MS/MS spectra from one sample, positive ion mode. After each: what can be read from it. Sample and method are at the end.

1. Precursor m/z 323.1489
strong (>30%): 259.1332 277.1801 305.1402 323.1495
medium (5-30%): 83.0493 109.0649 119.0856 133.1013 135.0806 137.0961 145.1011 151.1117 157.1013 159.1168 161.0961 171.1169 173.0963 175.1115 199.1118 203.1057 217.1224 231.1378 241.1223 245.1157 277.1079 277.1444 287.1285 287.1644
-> Ion C17H23O6+, likely [M+H]+ of C17H22O6; structure open. Retention time: 5.0 min.
Fragment ions: 83.0493 C5H7O+ | 109.0649 C7H9O+ | 119.0856 C9H11+ | 133.1013 C10H13+ | 135.0806 C9H11O+ | 137.0961 C9H13O+ | 145.1011 C11H13+ | 151.1117 C10H15O+ | 157.1013 C12H13+ | 159.1168 C12H15+ | 161.0961 C11H13O+ | 171.1169 C13H15+ | 173.0963 C12H13O+ | 175.1115 C12H15O+ | 199.1118 C14H15O+ | 217.1224 C14H17O2+ | 231.1378 C15H19O2+ (loss of C2H4O4) | 241.1223 C16H17O2+ (loss of CH6O4) | 259.1332 C16H19O3+ (loss of CH2O2 + H2O) | 277.1079 C15H17O5+ (loss of C2H6O) | 277.1444 C16H21O4+ (loss of CH2O2) | 287.1285 C17H19O4+ (loss of 2 H2O) | 323.1495 C17H23O6+ precursor

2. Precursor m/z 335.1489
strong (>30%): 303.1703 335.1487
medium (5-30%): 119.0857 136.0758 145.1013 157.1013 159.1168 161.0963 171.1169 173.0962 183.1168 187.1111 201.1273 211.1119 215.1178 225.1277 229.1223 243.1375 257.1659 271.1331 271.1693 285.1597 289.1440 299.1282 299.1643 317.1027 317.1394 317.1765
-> Ion formula probably C18H23O6+. Retention time: 5.2 min.

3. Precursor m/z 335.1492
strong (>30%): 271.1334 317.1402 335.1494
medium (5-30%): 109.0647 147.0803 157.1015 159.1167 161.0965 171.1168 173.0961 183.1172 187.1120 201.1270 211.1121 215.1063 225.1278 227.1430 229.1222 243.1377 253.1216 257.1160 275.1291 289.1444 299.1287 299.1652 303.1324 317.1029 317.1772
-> Ion C18H23O6+, likely [M+H]+ of C18H22O6; structure open. Retention time: 5.1 min.
Fragment ions: 109.0647 C7H9O+ | 147.0803 C10H11O+ | 157.1015 C12H13+ | 159.1167 C12H15+ | 161.0965 C11H13O+ | 171.1168 C13H15+ | 173.0961 C12H13O+ | 183.1172 C14H15+ | 187.1120 C13H15O+ | 201.1270 C14H17O+ | 211.1121 C15H15O+ | 215.1063 C14H15O2+ | 225.1278 C16H17O+ | 227.1430 C16H19O+ | 229.1222 C15H17O2+ | 243.1377 C16H19O2+ (loss of C2H4O4) | 253.1216 C17H17O2+ (loss of CH6O4) | 271.1334 C17H19O3+ (loss of CH2O2 + H2O) | 289.1444 C17H21O4+ (loss of CH2O2) | 299.1287 C18H19O4+ (loss of 2 H2O) | 335.1494 C18H23O6+ precursor

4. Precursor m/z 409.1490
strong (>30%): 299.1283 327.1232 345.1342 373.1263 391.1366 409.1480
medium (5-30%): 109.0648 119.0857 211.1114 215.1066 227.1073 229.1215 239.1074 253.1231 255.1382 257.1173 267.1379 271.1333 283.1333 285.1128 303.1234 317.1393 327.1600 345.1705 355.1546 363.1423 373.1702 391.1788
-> The ion is C20H25O9+. Retention time: 4.7 min.
Fragment ions: 109.0648 C7H9O+ | 119.0857 C9H11+ | 211.1114 C15H15O+ | 215.1066 C14H15O2+ | 227.1073 C15H15O2+ | 239.1074 C16H15O2+ | 253.1231 C17H17O2+ | 255.1382 C17H19O2+ | 257.1173 C16H17O3+ | 267.1379 C18H19O2+ | 271.1333 C17H19O3+ | 283.1333 C18H19O3+ | 285.1128 C17H17O4+ | 299.1283 C18H19O4+ | 303.1234 C17H19O5+ | 317.1393 C18H21O5+ (loss of C2H4O4) | 327.1232 C19H19O5+ (loss of CH6O4) | 345.1342 C19H21O6+ (loss of CH2O2 + H2O) | 409.1480 C20H25O9+ precursor

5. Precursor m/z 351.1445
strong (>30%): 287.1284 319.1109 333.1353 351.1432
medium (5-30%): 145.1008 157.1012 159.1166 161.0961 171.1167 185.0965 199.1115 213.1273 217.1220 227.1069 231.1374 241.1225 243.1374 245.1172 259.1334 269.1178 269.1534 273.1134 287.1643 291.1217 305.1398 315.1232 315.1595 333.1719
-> Ion C18H23O7+, likely [M+H]+ of C18H22O7; structure open. Retention time: 4.9 min.
Fragment ions: 145.1008 C11H13+ | 157.1012 C12H13+ | 159.1166 C12H15+ | 161.0961 C11H13O+ | 171.1167 C13H15+ | 185.0965 C13H13O+ | 199.1115 C14H15O+ | 213.1273 C15H17O+ | 217.1220 C14H17O2+ | 227.1069 C15H15O2+ | 231.1374 C15H19O2+ | 241.1225 C16H17O2+ | 243.1374 C16H19O2+ | 245.1172 C15H17O3+ | 259.1334 C16H19O3+ (loss of C2H4O4) | 269.1178 C17H17O3+ (loss of CH6O4) | 287.1284 C17H19O4+ (loss of CH2O2 + H2O) | 315.1232 C18H19O5+ (loss of 2 H2O) | 351.1432 C18H23O7+ precursor

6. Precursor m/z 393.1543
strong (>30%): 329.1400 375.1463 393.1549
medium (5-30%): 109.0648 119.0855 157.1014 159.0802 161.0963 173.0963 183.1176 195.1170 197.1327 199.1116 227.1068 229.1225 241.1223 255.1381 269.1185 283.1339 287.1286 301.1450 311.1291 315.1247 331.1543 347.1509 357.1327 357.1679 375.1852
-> The ion is C20H25O8+. Retention time: 4.9 min.
Fragment ions: 109.0648 C7H9O+ | 119.0855 C9H11+ | 157.1014 C12H13+ | 159.0802 C11H11O+ | 161.0963 C11H13O+ | 173.0963 C12H13O+ | 183.1176 C14H15+ | 195.1170 C15H15+ | 197.1327 C15H17+ | 199.1116 C14H15O+ | 227.1068 C15H15O2+ | 229.1225 C15H17O2+ | 241.1223 C16H17O2+ | 255.1381 C17H19O2+ | 283.1339 C18H19O3+ | 287.1286 C17H19O4+ | 331.1543 C19H23O5+ (loss of CH2O3) | 357.1327 C20H21O6+ (loss of 2 H2O) | 393.1549 C20H25O8+ precursor

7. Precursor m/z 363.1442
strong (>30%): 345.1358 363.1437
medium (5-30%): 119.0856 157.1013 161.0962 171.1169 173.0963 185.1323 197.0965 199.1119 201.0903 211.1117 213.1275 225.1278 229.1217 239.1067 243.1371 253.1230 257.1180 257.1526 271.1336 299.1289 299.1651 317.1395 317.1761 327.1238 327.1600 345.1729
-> Ion C19H23O7+, likely [M+H]+ of C19H22O7; structure open. Retention time: 5.1 min.
Fragment ions: 119.0856 C9H11+ | 157.1013 C12H13+ | 161.0962 C11H13O+ | 171.1169 C13H15+ | 173.0963 C12H13O+ | 185.1323 C14H17+ | 197.0965 C14H13O+ | 199.1119 C14H15O+ | 201.0903 C13H13O2+ | 211.1117 C15H15O+ | 213.1275 C15H17O+ | 225.1278 C16H17O+ | 229.1217 C15H17O2+ | 239.1067 C16H15O2+ | 253.1230 C17H17O2+ | 257.1180 C16H17O3+ | 271.1336 C17H19O3+ (loss of C2H4O4) | 299.1289 C18H19O4+ (loss of CH2O2 + H2O) | 317.1395 C18H21O5+ (loss of CH2O2) | 327.1238 C19H19O5+ (loss of 2 H2O) | 363.1437 C19H23O7+ precursor

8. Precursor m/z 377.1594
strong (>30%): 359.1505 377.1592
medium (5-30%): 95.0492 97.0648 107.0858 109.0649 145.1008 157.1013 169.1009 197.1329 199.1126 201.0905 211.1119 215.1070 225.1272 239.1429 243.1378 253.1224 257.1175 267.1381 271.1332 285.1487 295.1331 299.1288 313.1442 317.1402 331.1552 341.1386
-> Ion C20H25O7+, likely [M+H]+ of C20H24O7; structure open. Retention time: 5.2 min.
Fragment ions: 95.0492 C6H7O+ | 97.0648 C6H9O+ | 107.0858 C8H11+ | 109.0649 C7H9O+ | 145.1008 C11H13+ | 157.1013 C12H13+ | 169.1009 C13H13+ | 197.1329 C15H17+ | 199.1126 C14H15O+ | 201.0905 C13H13O2+ | 211.1119 C15H15O+ | 215.1070 C14H15O2+ | 225.1272 C16H17O+ | 239.1429 C17H19O+ | 243.1378 C16H19O2+ | 253.1224 C17H17O2+ | 257.1175 C16H17O3+ | 267.1381 C18H19O2+ | 271.1332 C17H19O3+ | 285.1487 C18H21O3+ (loss of C2H4O4) | 295.1331 C19H19O3+ (loss of CH6O4) | 299.1288 C18H19O4+ (loss of C2H6O3) | 313.1442 C19H21O4+ (loss of CH2O2 + H2O) | 331.1552 C19H23O5+ (loss of CH2O2) | 341.1386 C20H21O5+ (loss of 2 H2O) | 377.1592 C20H25O7+ precursor

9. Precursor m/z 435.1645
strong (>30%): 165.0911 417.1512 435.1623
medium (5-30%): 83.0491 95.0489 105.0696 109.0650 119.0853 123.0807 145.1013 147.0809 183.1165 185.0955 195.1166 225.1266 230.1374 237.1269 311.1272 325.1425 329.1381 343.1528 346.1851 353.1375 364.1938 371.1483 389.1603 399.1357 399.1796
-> Mass differences fit CH2O2 to 389.1603, CH2O2 + H2O to 371.1483. By mass alone: 145.1013 C11H13+, 123.0807 C8H11O+, 119.0853 C9H11+, 109.0650 C7H9O+, 105.0696 C8H9+, 95.0489 C6H7O+, 83.0491 C5H7O+. Retention time: 5.1 min.

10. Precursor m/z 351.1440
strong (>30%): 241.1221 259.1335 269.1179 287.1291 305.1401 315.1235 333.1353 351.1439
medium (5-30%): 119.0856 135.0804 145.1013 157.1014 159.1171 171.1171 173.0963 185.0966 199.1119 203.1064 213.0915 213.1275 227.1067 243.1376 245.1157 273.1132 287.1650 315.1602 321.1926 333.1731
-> Ion C18H23O7+, likely [M+H]+ of C18H22O7; structure open. Retention time: 4.8 min.
Fragment ions: 119.0856 C9H11+ | 135.0804 C9H11O+ | 145.1013 C11H13+ | 157.1014 C12H13+ | 159.1171 C12H15+ | 171.1171 C13H15+ | 173.0963 C12H13O+ | 185.0966 C13H13O+ | 199.1119 C14H15O+ | 203.1064 C13H15O2+ | 213.0915 C14H13O2+ | 213.1275 C15H17O+ | 227.1067 C15H15O2+ | 241.1221 C16H17O2+ | 243.1376 C16H19O2+ | 259.1335 C16H19O3+ (loss of C2H4O4) | 269.1179 C17H17O3+ (loss of CH6O4) | 273.1132 C16H17O4+ (loss of C2H6O3) | 315.1235 C18H19O5+ (loss of 2 H2O) | 351.1439 C18H23O7+ precursor

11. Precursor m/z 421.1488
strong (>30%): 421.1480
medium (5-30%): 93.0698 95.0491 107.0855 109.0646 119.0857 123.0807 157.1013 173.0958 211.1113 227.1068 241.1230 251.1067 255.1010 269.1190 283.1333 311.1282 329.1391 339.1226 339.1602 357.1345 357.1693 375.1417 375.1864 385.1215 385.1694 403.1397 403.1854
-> Ion formula probably C21H25O9+. This scan alone may not settle the call. Retention time: 4.9 min.
Fragment ions: 93.0698 C7H9+ | 95.0491 C6H7O+ | 107.0855 C8H11+ | 109.0646 C7H9O+ | 119.0857 C9H11+ | 123.0807 C8H11O+ | 157.1013 C12H13+ | 173.0958 C12H13O+ | 211.1113 C15H15O+ | 227.1068 C15H15O2+ | 241.1230 C16H17O2+ | 251.1067 C17H15O2+ | 255.1010 C16H15O3+ | 283.1333 C18H19O3+ | 311.1282 C19H19O4+ | 329.1391 C19H21O5+ (loss of C2H4O4) | 339.1226 C20H19O5+ (loss of CH6O4) | 357.1345 C20H21O6+ (loss of CH2O2 + H2O) | 403.1397 C21H23O8+ (loss of H2O) | 421.1480 C21H25O9+ precursor

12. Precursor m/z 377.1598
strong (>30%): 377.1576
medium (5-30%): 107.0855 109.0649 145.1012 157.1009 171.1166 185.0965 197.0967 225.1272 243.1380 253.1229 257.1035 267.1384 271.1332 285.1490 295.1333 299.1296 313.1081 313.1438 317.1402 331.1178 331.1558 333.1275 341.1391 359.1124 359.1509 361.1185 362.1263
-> Ion C20H25O7+, likely [M+H]+ of C20H24O7; structure open. Retention time: 4.9 min.
Fragment ions: 107.0855 C8H11+ | 109.0649 C7H9O+ | 145.1012 C11H13+ | 157.1009 C12H13+ | 171.1166 C13H15+ | 185.0965 C13H13O+ | 197.0967 C14H13O+ | 225.1272 C16H17O+ | 243.1380 C16H19O2+ | 253.1229 C17H17O2+ | 267.1384 C18H19O2+ | 271.1332 C17H19O3+ | 285.1490 C18H21O3+ (loss of C2H4O4) | 295.1333 C19H19O3+ (loss of CH6O4) | 313.1081 C18H17O5+ (loss of C2H8O2) | 313.1438 C19H21O4+ (loss of CH2O2 + H2O) | 331.1178 C18H19O6+ (loss of C2H6O) | 341.1391 C20H21O5+ (loss of 2 H2O) | 377.1576 C20H25O7+ precursor
Ranked candidates for C20H24O7 [M+H]+: Ailanthone, C=C1C(O)C2(O)OCC34C(CC5C(C)=CC(=O)C(O)C5(C)C23)OC(=O)CC14: 7% | CC1C(=O)OC2CC34C5CC(C(C)(C)C)C36CC(=O)OC6OC4(C(=O)O5)C21: 5% | Shinjudilactone, CC1=CC(=O)C(O)C2(C)C1CC1OC(=O)CC3C(C)C4(O)C(=O)OCC13C42: 5% | not listed: 83%

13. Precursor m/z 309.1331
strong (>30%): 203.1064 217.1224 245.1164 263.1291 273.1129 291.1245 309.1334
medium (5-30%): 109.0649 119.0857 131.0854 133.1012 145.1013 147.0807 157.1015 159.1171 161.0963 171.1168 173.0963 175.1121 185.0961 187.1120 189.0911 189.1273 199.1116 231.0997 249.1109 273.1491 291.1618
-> Ion C16H21O6+, likely [M+H]+ of C16H20O6; structure open. Retention time: 4.8 min.
Fragment ions: 109.0649 C7H9O+ | 119.0857 C9H11+ | 131.0854 C10H11+ | 133.1012 C10H13+ | 145.1013 C11H13+ | 147.0807 C10H11O+ | 157.1015 C12H13+ | 159.1171 C12H15+ | 161.0963 C11H13O+ | 171.1168 C13H15+ | 173.0963 C12H13O+ | 175.1121 C12H15O+ | 185.0961 C13H13O+ | 187.1120 C13H15O+ | 189.0911 C12H13O2+ | 189.1273 C13H17O+ | 199.1116 C14H15O+ | 203.1064 C13H15O2+ | 217.1224 C14H17O2+ (loss of C2H4O4) | 245.1164 C15H17O3+ (loss of CH2O2 + H2O) | 273.1129 C16H17O4+ (loss of 2 H2O) | 309.1334 C16H21O6+ precursor

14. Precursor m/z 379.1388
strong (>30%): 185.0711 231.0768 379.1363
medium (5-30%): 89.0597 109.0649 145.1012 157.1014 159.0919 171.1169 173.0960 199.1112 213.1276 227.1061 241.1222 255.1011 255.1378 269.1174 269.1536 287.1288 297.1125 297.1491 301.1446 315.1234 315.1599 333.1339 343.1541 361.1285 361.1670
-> Mass differences fit H2O to 361.1285, CH2O2 to 333.1339, CH2O2 + H2O to 315.1234. By mass alone: 171.1169 C13H15+, 159.0919 C10H11N2+, 157.1014 C12H13+, 145.1012 C11H13+, 109.0649 C7H9O+, 89.0597 C4H9O2+. Retention time: 5.0 min.

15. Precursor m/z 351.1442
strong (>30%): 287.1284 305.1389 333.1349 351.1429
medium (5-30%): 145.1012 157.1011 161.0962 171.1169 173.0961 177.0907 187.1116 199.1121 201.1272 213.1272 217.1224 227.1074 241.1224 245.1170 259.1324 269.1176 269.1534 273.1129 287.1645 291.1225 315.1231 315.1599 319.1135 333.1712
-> Ion C18H23O7+, likely [M+H]+ of C18H22O7; structure open. Retention time: 5.1 min.
Fragment ions: 145.1012 C11H13+ | 157.1011 C12H13+ | 161.0962 C11H13O+ | 171.1169 C13H15+ | 173.0961 C12H13O+ | 177.0907 C11H13O2+ | 187.1116 C13H15O+ | 199.1121 C14H15O+ | 201.1272 C14H17O+ | 213.1272 C15H17O+ | 217.1224 C14H17O2+ | 227.1074 C15H15O2+ | 241.1224 C16H17O2+ | 245.1170 C15H17O3+ | 259.1324 C16H19O3+ (loss of C2H4O4) | 269.1176 C17H17O3+ (loss of CH6O4) | 273.1129 C16H17O4+ (loss of C2H6O3) | 287.1284 C17H19O4+ (loss of CH2O2 + H2O) | 291.1225 C16H19O5+ (loss of C2H4O2) | 305.1389 C17H21O5+ (loss of CH2O2) | 315.1231 C18H19O5+ (loss of 2 H2O) | 351.1429 C18H23O7+ precursor

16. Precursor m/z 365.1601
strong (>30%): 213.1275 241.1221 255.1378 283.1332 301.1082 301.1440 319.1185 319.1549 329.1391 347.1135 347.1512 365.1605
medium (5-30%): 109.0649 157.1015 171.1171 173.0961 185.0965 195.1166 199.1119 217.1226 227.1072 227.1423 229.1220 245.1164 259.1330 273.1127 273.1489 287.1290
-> Ion C19H25O7+, likely [M+H]+ of C19H24O7; structure open. Retention time: 4.7 min.
Fragment ions: 109.0649 C7H9O+ | 157.1015 C12H13+ | 171.1171 C13H15+ | 173.0961 C12H13O+ | 185.0965 C13H13O+ | 195.1166 C15H15+ | 199.1119 C14H15O+ | 213.1275 C15H17O+ | 217.1226 C14H17O2+ | 227.1072 C15H15O2+ | 227.1423 C16H19O+ | 229.1220 C15H17O2+ | 241.1221 C16H17O2+ | 245.1164 C15H17O3+ | 255.1378 C17H19O2+ | 259.1330 C16H19O3+ | 273.1127 C16H17O4+ (loss of C3H8O3) | 273.1489 C17H21O3+ (loss of C2H4O4) | 283.1332 C18H19O3+ (loss of CH6O4) | 287.1290 C17H19O4+ (loss of C2H6O3) | 301.1082 C17H17O5+ (loss of C2H8O2) | 301.1440 C18H21O4+ (loss of CH2O2 + H2O) | 319.1185 C17H19O6+ (loss of C2H6O) | 319.1549 C18H23O5+ (loss of CH2O2) | 329.1391 C19H21O5+ (loss of 2 H2O) | 365.1605 C19H25O7+ precursor

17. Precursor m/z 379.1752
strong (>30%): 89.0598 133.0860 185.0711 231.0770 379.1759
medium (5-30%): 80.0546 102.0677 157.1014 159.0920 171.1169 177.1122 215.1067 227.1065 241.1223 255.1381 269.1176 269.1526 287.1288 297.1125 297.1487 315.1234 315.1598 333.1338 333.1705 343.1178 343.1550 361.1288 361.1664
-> Ion C20H27O7+, likely [M+H]+ of C20H26O7; structure open. Retention time: 5.0 min.
Fragment ions: 89.0598 C4H9O2+ | 133.0860 C6H13O3+ | 157.1014 C12H13+ | 171.1169 C13H15+ | 177.1122 C8H17O4+ | 215.1067 C14H15O2+ | 227.1065 C15H15O2+ | 241.1223 C16H17O2+ | 255.1381 C17H19O2+ | 269.1176 C17H17O3+ | 287.1288 C17H19O4+ (loss of C3H8O3) | 297.1125 C18H17O4+ (loss of C2H10O3) | 297.1487 C19H21O3+ (loss of CH6O4) | 315.1234 C18H19O5+ (loss of C2H8O2) | 315.1598 C19H23O4+ (loss of CH2O2 + H2O) | 333.1338 C18H21O6+ (loss of C2H6O) | 333.1705 C19H25O5+ (loss of CH2O2) | 343.1550 C20H23O5+ (loss of 2 H2O) | 379.1759 C20H27O7+ precursor

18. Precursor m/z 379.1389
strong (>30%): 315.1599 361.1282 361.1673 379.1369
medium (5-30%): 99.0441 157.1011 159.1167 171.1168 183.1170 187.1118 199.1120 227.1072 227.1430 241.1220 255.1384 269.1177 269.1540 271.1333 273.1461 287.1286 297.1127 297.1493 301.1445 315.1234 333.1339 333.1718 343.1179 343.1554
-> The ion is C19H23O8+. Retention time: 5.1 min.
Fragment ions: 99.0441 C5H7O2+ | 157.1011 C12H13+ | 159.1167 C12H15+ | 171.1168 C13H15+ | 183.1170 C14H15+ | 187.1118 C13H15O+ | 199.1120 C14H15O+ | 227.1072 C15H15O2+ | 227.1430 C16H19O+ | 241.1220 C16H17O2+ | 255.1384 C17H19O2+ | 269.1177 C17H17O3+ | 271.1333 C17H19O3+ | 287.1286 C17H19O4+ (loss of C2H4O4) | 297.1127 C18H17O4+ (loss of CH6O4) | 301.1445 C18H21O4+ (loss of CH2O4) | 315.1234 C18H19O5+ (loss of CH2O2 + H2O) | 333.1339 C18H21O6+ (loss of CH2O2) | 343.1179 C19H19O6+ (loss of 2 H2O) | 361.1282 C19H21O7+ (loss of H2O) | 379.1369 C19H23O8+ precursor

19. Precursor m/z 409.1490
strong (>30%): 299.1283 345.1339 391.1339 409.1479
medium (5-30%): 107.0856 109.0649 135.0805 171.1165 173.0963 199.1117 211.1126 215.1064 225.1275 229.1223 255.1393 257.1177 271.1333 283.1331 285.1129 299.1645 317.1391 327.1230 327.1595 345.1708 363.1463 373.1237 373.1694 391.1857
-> [M+H]+ of C20H24O9; a weak lead is Eurycomanone, C=C1C(O)C2(O)OCC34C(CC5C(C)=CC(=O)C(O)C5(C)C23)OC(=O)C(O)C14O or something close to it. Retention time: 4.9 min.
Fragment ions: 107.0856 C8H11+ | 109.0649 C7H9O+ | 135.0805 C9H11O+ | 171.1165 C13H15+ | 173.0963 C12H13O+ | 199.1117 C14H15O+ | 211.1126 C15H15O+ | 215.1064 C14H15O2+ | 225.1275 C16H17O+ | 229.1223 C15H17O2+ | 257.1177 C16H17O3+ | 271.1333 C17H19O3+ | 283.1331 C18H19O3+ | 285.1129 C17H17O4+ | 299.1283 C18H19O4+ | 317.1391 C18H21O5+ (loss of C2H4O4) | 327.1230 C19H19O5+ (loss of CH6O4) | 345.1339 C19H21O6+ (loss of CH2O2 + H2O) | 409.1479 C20H25O9+ precursor
Ranked candidates for C20H24O9 [M+H]+: Eurycomanone, C=C1C(O)C2(O)OCC34C(CC5C(C)=CC(=O)C(O)C5(C)C23)OC(=O)C(O)C14O: 16% | CC1C(=O)OC2C(O)C34C5CC(C(C)(C)C)C36CC(=O)OC6OC4(C(=O)O5)C12O: 7% | CC1=CC(=O)C(O)C2(C)C1CC1OC(=O)C(O)C3(O)C(C)C4(O)C(=O)OCC13C42: 4% | not listed: 73%

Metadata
Source given for the study: environmental samples
Mass spectrometer: Q Exactive
Preparation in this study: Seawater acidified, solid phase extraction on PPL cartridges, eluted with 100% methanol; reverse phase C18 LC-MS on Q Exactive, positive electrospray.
Extract: solid phase extraction (PPL), methanol
Method: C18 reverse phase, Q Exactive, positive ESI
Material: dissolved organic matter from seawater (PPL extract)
Study: Lab ETNP 2017 and 2018
Tags: DOM, marine metabolomes
MassIVE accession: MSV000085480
